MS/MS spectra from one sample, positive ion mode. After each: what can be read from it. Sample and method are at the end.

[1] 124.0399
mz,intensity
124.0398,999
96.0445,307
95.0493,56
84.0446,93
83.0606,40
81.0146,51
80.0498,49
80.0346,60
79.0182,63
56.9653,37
Main product ions: 96.0445 C5H6NO+, 80.0498 C5H6N+, 79.0182 C5H3O+. Best ion formula, uncertain: C6H6NO2+. (p = 0.66). Elutes at 2.3 min.
Possible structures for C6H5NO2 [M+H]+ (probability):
- Isonicotinic acid, O=C(O)c1ccncc1 10%
- nicotinic acid, O=C(O)c1cccnc1 6%
- other 84%

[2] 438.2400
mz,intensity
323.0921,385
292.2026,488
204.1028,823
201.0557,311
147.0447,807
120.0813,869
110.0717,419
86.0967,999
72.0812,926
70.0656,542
Peaks explained: 204.1028 C12H14NO2+, 120.0813 C8H10N+, 86.0967 C5H12N+, 72.0812 C4H10N+. [M+H]+ of C25H31N3O4; best candidate, uncertain: Dicoumaroyl Spermidine, O=C(C=Cc1ccc(O)cc1)NCCCCNCCCNC(=O)C=Cc1ccc(O)cc1. (p = 0.64). Elutes at 2.5 min.
Possible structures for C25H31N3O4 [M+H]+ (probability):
- Dicoumaroyl Spermidine, O=C(C=Cc1ccc(O)cc1)NCCCCNCCCNC(=O)C=Cc1ccc(O)cc1 64%
- O=C1CC(c2ccc(O)cc2)NCCCN(C(=O)C=Cc2ccc(O)cc2)CCCCN1 5%
- NCCCNCCCCN(C(=O)C=Cc1ccc(O)cc1)C(=O)C=Cc1ccc(O)cc1 3%
- other 28%

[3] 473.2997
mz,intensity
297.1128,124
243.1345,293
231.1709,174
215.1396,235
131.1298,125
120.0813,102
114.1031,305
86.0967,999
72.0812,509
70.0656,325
C22H41N4O7+; most likely C22H40N4O7 as [M+H]+. No structure assigned. (p = 0.70). Elutes at 2.5 min.

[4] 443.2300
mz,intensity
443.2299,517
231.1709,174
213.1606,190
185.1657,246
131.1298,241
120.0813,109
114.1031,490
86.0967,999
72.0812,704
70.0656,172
C23H31N4O5+; most likely C23H30N4O5 as [M+H]+. No structure assigned. A better scan would help confirm this. (p = 0.92). Elutes at 2.6 min.

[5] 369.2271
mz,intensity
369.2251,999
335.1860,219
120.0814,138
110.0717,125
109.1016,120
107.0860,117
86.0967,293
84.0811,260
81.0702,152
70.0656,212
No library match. No formula scored well. Small ions: 120.0814 C8H10N+, 110.0717 C5H8N3+, 109.1016 C8H13+, 107.0860 C8H11+, 86.0967 C5H12N+, 84.0811 C5H10N+, 81.0702 C6H9+, 70.0656 C4H8N+. Elutes at 2.8 min.

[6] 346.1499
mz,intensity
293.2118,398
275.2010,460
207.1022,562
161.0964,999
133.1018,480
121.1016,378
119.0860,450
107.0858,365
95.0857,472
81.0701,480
Assigned ions: 207.1022 C12H15O3+, 161.0964 C11H13O+, 133.1018 C10H13+, 119.0860 C9H11+, 95.0857 C7H11+, 81.0701 C6H9+. C15H24NO8+; most likely C15H20O8 as [M+NH4]+. No structure assigned. (p = 0.87). Elutes at 3.0 min.
Possible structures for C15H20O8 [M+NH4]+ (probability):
- CC(=CC=CCC(C)C(CC(=O)O)OC(=O)CC(=O)O)C(=O)O (in silico) 10%
- other 90%

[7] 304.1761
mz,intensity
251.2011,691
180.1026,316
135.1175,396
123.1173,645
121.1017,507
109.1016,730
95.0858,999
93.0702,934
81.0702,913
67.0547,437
Best ion formula, uncertain: C14H26NO6+. This spectrum alone may not be enough to confirm it. (p = 0.62). Elutes at 3.2 min.

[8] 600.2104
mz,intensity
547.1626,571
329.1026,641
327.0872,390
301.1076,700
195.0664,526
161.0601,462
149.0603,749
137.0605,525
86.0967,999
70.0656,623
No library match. Candidate ion formulas, none certain: C30H34NO12+, score 0.09. Small ions: 137.0605 C8H9O2+, 86.0967 C5H12N+, 70.0656 C4H8N+. Elutes at 3.4 min.

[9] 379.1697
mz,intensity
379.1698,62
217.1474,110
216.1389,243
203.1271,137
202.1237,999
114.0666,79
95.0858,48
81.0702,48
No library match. Candidate ion formulas, none certain: C19H27N2O4S+, score 0.30. Small ions: 114.0666 C4H8N3O+. Elutes at 3.5 min.

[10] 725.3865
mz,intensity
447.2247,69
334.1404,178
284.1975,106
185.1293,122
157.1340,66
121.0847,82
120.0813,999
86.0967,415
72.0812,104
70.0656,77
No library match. No formula scored well. Small ions: 157.1340 C8H17N2O+, 120.0813 C8H10N+, 86.0967 C5H12N+, 72.0812 C4H10N+, 70.0656 C4H8N+. Elutes at 3.6 min.

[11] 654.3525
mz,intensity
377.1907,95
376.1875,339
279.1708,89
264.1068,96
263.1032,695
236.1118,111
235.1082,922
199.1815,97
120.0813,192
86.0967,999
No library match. No formula scored well. Small ions: 120.0813 C8H10N+, 86.0967 C5H12N+. Elutes at 3.6 min.

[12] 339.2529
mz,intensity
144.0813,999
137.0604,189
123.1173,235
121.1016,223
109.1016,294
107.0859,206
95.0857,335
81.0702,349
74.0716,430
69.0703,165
Peaks explained: 95.0857 C7H11+, 81.0702 C6H9+. Best ion formula, uncertain: C20H35O4+. (p = 0.70). Elutes at 3.6 min.

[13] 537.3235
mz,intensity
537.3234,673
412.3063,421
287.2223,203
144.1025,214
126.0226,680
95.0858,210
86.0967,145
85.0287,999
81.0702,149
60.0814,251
C25H49N2O8S+; most likely C25H48N2O8S as [M+H]+. No structure assigned. (p = 0.73). Elutes at 3.7 min.
Possible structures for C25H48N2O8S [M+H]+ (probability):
- C[N+](C)(C)CC(CC(=O)[O-])OC(=O)CCCCCCCCCCCCCCC(=O)NCCS(=O)(=O)O (in silico) 22%
- other 78%

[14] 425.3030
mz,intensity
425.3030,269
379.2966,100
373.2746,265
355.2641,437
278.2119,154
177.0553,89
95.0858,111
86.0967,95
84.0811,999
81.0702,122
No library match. No formula scored well. Small ions: 95.0858 C7H11+, 86.0967 C5H12N+, 84.0811 C5H10N+, 81.0702 C6H9+. Elutes at 3.7 min.

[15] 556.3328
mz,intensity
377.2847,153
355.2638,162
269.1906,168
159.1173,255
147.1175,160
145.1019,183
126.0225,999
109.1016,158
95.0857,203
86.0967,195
C29H50NO7S+; most likely C29H49NO7S as [M+H]+. No structure assigned. Likely class: Steroids and steroid derivatives. (p = 0.70). Elutes at 3.7 min.

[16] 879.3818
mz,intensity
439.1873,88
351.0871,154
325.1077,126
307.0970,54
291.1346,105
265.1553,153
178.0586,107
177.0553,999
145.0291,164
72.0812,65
Best ion formula, uncertain: C48H55N4O12+. (p = 0.89). Elutes at 3.8 min.

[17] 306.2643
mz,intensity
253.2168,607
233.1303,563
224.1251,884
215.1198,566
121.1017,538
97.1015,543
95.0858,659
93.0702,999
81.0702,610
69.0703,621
Main product ions: 95.0858 C7H11+, 93.0702 C7H9+. [M+NH4]+ of C16H32O4; a weak lead is 8,16-dihydroxyhexadecanoic acid, O=C(O)CCCCCCC(O)CCCCCCCCO or something close to it. Likely class: Fatty Acyls. (p = 0.50). Elutes at 3.9 min.

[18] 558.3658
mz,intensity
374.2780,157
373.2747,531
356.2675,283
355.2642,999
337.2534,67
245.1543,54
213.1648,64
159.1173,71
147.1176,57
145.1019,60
C29H52NO9+; most likely C29H48O9 as [M+NH4]+. No structure assigned. Much of the strong signal is not assigned to this ion. Elutes at 4.0 min.

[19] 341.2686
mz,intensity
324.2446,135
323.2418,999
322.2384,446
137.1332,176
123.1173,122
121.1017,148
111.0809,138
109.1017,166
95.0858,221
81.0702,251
Main product ions: 95.0858 C7H11+, 81.0702 C6H9+. C20H37O4+; most likely C20H36O4 as [M+H]+. No structure assigned. Elutes at 4.1 min.

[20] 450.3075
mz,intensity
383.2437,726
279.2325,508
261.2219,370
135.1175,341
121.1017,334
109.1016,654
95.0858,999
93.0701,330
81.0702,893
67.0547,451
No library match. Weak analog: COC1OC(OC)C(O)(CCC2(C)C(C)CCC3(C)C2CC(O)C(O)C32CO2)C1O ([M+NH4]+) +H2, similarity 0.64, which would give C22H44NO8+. Candidate ion formulas, none certain: C22H44NO8+, score 0.73. Top candidate: [M+NH4]+ of C22H40O8. Small ions: 135.1175 C10H15+, 109.1016 C8H13+, 95.0858 C7H11+, 93.0701 C7H9+, 81.0702 C6H9+, 67.0547 C5H7+. Elutes at 4.3 min.

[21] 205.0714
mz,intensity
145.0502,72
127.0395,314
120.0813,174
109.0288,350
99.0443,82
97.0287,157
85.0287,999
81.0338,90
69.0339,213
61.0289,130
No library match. Candidate ion formulas, none certain: C8H13O6+, score 0.87. Small ions: 145.0502 C6H9O4+, 127.0395 C6H7O3+, 99.0443 C5H7O2+, 97.0287 C5H5O2+, 85.0287 C4H5O2+, 81.0338 C5H5O+, 69.0339 C4H5O+, 61.0289 C2H5O2+. Elutes at 4.3 min.

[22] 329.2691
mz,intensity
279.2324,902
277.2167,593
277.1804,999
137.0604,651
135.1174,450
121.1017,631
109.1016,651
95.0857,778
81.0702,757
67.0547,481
C19H37O4+; most likely C19H36O4 as [M+H]+. No structure assigned. (p = 0.82). Elutes at 4.4 min.

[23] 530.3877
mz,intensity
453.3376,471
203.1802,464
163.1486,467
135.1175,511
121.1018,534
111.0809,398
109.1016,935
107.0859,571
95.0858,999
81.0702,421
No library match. Candidate ion formulas, none certain: C29H56NO5S+, score 0.33. Small ions: 163.1486 C12H19+, 135.1175 C10H15+, 111.0809 C7H11O+, 109.1016 C8H13+, 107.0859 C8H11+, 95.0858 C7H11+, 81.0702 C6H9+. Elutes at 4.6 min.

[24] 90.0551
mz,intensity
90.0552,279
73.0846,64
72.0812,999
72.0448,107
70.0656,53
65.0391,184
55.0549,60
C3H8NO2+; most likely C3H7NO2 as [M+H]+. No structure assigned. Much of the strong signal is not assigned to this ion. Elutes at 4.6 min.

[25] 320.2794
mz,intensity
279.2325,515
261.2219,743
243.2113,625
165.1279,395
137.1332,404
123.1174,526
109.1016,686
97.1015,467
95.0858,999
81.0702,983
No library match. No formula scored well. Small ions: 109.1016 C8H13+, 97.1015 C7H13+, 95.0858 C7H11+, 81.0702 C6H9+. Elutes at 4.6 min.

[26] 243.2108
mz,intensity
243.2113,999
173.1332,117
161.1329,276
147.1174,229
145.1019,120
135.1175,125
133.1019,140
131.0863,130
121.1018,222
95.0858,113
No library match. No formula scored well. Small ions: 173.1332 C13H17+, 161.1329 C12H17+, 147.1174 C11H15+, 145.1019 C11H13+, 135.1175 C10H15+, 133.1019 C10H13+, 131.0863 C10H11+, 95.0858 C7H11+. Elutes at 4.6 min.

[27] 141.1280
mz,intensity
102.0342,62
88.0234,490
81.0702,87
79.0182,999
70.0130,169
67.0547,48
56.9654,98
C9H17O+; most likely C9H16O as [M+H]+. No structure assigned. Much of the strong signal is not assigned to this ion. Elutes at 4.7 min.

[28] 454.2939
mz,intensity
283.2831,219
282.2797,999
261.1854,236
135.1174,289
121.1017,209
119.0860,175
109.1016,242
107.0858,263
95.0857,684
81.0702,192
A weak lead: LPE 16:0, C21H44NO7P, [M+H]+. A better scan would help confirm this. (p = 0.69). Elutes at 5.0 min.

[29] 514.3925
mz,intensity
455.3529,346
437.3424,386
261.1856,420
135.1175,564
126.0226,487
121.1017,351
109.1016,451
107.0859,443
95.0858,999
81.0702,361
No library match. Candidate ion formulas, none certain: C29H56NO4S+, score 0.62. Small ions: 135.1175 C10H15+, 109.1016 C8H13+, 107.0859 C8H11+, 95.0858 C7H11+, 81.0702 C6H9+. Elutes at 5.1 min.

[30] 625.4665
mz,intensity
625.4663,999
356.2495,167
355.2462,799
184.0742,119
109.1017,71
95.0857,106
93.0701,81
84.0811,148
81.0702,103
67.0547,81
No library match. No formula scored well. Small ions: 109.1017 C8H13+, 95.0857 C7H11+, 93.0701 C7H9+, 84.0811 C5H10N+, 81.0702 C6H9+, 67.0547 C5H7+. Elutes at 5.1 min.

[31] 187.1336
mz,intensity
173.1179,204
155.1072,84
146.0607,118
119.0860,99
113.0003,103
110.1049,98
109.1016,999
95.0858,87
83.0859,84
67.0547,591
Peaks explained: 173.1179 C9H17O3+, 155.1072 C9H15O2+, 119.0860 C9H11+, 109.1016 C8H13+, 95.0858 C7H11+, 67.0547 C5H7+. C10H19O3+; most likely C10H18O3 as [M+H]+. No structure assigned. (p = 0.78). Elutes at 5.2 min.
Possible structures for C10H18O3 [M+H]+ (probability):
- Methyl 9-oxononanoate, COC(=O)CCCCCCCC=O 23%
- other 77%

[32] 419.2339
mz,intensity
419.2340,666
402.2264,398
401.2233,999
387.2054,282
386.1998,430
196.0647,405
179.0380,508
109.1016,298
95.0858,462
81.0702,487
Best ion formula, uncertain: C26H31N2O3+. (p = 0.64). Elutes at 5.2 min.

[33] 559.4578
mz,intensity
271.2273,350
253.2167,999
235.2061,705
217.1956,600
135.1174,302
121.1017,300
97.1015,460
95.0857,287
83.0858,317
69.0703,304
Best ion formula, uncertain: C32H63O7+. (p = 0.53). Elutes at 5.2 min.
Possible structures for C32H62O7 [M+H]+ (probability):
- O=C(O)CCCCCCCCC(O)CCCCCCOC(=O)CCCCCCCCC(O)CCCCCCO 7%
- O=C(O)CCCCCCCCC(CCCCCCO)OC(=O)CCCCCCCCC(O)CCCCCCO 6%
- other 87%

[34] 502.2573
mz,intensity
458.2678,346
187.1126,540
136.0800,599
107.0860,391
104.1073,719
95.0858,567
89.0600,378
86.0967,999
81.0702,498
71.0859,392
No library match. No formula scored well. Mass differences fit CO2 to 458.2678. Small ions: 107.0860 C8H11+, 104.1073 C5H14NO+, 95.0858 C7H11+, 89.0600 C4H9O2+, 86.0967 C5H12N+, 81.0702 C6H9+, 71.0859 C5H11+. Elutes at 5.3 min.

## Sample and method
Species: Mus musculus
Instrument: Q-Exactive
Study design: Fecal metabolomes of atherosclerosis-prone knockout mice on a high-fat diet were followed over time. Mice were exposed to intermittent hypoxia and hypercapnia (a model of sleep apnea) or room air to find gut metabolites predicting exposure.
Material: feces
Dataset: assorted dataset
Accession: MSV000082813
